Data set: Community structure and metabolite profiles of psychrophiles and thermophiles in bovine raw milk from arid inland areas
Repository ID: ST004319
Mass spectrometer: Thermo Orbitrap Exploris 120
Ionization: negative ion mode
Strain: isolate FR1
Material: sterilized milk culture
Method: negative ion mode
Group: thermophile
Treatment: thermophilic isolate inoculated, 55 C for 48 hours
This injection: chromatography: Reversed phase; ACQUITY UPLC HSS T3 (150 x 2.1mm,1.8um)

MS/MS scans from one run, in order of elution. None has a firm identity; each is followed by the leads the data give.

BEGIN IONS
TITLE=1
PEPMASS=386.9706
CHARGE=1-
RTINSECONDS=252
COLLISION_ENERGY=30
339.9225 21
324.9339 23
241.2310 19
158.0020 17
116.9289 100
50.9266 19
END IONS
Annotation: Reads as inorganic or metal-containing ion. Estimated probability 0.80.

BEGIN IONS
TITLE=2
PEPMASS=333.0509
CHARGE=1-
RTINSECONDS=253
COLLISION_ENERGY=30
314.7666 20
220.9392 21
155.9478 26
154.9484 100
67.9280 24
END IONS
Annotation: Reads as inorganic or metal-containing ion. Estimated probability 0.65.

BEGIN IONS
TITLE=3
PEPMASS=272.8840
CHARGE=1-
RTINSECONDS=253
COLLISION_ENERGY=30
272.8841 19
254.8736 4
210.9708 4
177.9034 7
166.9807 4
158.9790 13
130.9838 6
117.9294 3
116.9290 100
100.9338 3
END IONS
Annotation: Reads as inorganic or metal-containing ion. Estimated probability 0.80.

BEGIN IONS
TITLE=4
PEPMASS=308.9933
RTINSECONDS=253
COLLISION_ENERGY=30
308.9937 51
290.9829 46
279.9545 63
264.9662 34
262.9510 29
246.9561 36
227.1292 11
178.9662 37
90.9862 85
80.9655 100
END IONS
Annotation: Reads as inorganic or metal-containing ion. A better scan would help confirm this. Estimated probability 0.78. The spectrum may be mixed.

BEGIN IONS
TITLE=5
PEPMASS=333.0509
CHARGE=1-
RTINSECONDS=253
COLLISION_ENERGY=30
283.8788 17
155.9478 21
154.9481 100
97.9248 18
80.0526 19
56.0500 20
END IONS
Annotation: Reads as inorganic or metal-containing ion. Estimated probability 0.65.

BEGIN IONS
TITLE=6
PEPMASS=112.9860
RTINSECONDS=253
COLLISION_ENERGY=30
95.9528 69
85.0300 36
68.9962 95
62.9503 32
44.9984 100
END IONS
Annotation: Composition C2F3O2-; not identified further. Some main peaks are unassigned, so the spectrum may be mixed.

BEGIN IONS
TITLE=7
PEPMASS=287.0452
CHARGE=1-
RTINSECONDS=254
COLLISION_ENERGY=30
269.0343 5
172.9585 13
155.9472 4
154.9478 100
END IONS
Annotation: Reads as inorganic or metal-containing ion. Estimated probability 0.80.

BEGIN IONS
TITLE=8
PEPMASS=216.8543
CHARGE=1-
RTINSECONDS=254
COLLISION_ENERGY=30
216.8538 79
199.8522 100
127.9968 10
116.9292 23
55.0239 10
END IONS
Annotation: Reads as inorganic or metal-containing ion. Estimated probability 0.65.

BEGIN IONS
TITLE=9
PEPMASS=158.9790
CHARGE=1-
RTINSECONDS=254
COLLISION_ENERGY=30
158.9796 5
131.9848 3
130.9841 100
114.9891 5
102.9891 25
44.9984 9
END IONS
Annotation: Reads as magnesium adduct ion (MgC3H3O6-). Estimated probability 0.86.

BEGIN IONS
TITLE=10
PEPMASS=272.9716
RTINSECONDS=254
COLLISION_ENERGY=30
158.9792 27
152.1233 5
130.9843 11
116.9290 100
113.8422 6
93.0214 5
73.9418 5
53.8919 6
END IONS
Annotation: Reads as inorganic or metal-containing ion. Estimated probability 0.80. The spectrum may be mixed.

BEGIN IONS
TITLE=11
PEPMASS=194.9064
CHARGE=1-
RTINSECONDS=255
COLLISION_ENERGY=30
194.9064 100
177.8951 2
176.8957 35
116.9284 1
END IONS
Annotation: Reads as inorganic or metal-containing ion. Estimated probability 0.80.

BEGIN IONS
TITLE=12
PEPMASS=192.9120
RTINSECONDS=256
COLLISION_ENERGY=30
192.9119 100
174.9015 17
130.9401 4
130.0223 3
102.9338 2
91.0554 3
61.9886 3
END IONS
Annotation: Reads as inorganic or metal-containing ion. Estimated probability 0.80.

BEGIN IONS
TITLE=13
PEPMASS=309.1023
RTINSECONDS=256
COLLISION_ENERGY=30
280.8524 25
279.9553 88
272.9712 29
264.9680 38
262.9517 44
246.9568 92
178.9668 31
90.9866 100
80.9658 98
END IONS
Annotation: Tentative composition C12H21O7S-. Some main peaks are unassigned, so the spectrum may be mixed. The spectrum may be mixed.

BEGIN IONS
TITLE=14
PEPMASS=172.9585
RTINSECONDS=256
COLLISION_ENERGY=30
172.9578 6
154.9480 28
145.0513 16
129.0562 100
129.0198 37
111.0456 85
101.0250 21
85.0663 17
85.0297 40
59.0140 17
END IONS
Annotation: Not annotated. The spectrum may be mixed.

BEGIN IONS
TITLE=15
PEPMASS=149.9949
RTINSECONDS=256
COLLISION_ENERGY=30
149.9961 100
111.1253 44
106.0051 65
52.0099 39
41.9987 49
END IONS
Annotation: Tentative composition C5N3O3-.

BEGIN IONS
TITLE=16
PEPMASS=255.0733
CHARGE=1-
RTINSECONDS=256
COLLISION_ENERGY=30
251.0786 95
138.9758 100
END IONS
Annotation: Tentative composition C8H15O9-. This ion alone may not settle the call.

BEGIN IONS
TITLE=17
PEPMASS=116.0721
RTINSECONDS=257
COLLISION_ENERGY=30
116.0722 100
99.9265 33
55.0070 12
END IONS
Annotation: Composition C5H10NO2-; not identified further. A better scan would help confirm this.

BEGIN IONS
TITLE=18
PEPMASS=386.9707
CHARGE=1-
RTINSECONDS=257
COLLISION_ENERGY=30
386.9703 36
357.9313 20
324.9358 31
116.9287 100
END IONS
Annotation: Reads as inorganic or metal-containing ion. A better scan would help confirm this. Estimated probability 0.78.

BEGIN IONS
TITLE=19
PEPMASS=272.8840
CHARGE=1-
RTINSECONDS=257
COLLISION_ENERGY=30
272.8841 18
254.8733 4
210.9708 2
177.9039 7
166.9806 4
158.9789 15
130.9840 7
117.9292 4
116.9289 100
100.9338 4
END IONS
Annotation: Reads as inorganic or metal-containing ion. Estimated probability 0.80.

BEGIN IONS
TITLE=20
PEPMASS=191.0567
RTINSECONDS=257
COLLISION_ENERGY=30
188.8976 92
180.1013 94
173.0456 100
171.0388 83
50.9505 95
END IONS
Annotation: Composition C7H11O6-; not identified further. Some main peaks are unassigned, so the spectrum may be mixed.

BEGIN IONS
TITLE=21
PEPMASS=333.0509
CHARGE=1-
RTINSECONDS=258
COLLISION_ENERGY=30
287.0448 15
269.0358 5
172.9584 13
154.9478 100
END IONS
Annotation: Reads as inorganic or metal-containing ion. Estimated probability 0.80.

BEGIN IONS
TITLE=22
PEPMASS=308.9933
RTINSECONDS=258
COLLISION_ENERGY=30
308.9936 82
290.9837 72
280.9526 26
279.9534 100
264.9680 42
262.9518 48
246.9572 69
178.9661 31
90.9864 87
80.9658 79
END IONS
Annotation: Reads as inorganic or metal-containing ion. A better scan would help confirm this. Estimated probability 0.78.

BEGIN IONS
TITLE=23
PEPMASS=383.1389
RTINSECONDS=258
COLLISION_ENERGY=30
383.1395 14 C15H27O9S- (precursor)
227.1305 7 C12H19O4-
80.9655 100 HO3S-
END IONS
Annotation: Tentative composition C15H27O9S-. Estimated probability 0.71.

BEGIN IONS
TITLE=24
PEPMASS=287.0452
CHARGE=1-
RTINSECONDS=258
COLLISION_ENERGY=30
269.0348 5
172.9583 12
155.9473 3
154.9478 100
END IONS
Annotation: Reads as inorganic or metal-containing ion. Estimated probability 0.80.

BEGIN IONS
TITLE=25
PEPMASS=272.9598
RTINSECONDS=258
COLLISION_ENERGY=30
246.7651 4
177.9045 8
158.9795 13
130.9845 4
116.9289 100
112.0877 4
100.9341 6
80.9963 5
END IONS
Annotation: Reads as inorganic or metal-containing ion. Estimated probability 0.80. The spectrum may be mixed.

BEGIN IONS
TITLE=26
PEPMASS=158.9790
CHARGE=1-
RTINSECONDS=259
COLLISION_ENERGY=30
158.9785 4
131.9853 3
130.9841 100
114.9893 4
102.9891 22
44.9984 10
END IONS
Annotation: Reads as magnesium adduct ion (MgC3H3O6-). Estimated probability 0.86.

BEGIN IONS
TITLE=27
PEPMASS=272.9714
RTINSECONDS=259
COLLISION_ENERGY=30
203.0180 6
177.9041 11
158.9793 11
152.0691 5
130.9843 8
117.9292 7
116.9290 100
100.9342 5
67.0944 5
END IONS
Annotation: Reads as inorganic or metal-containing ion. Estimated probability 0.80. The spectrum may be mixed.

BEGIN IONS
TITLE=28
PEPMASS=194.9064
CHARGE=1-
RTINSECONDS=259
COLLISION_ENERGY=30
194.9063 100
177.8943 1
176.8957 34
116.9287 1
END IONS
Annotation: Reads as inorganic or metal-containing ion. Estimated probability 0.80.

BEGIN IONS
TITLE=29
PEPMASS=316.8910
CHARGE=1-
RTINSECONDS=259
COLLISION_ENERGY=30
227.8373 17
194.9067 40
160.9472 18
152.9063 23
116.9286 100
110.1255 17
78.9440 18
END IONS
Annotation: Reads as inorganic or metal-containing ion. Estimated probability 0.65.

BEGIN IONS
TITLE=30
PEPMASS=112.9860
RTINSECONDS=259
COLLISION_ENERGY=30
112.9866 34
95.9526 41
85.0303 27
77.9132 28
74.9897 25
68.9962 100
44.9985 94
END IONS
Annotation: [M-H]- of C2HF3O2; best candidate, uncertain: Trifluoroacetic acid, O=C(O)C(F)(F)F.
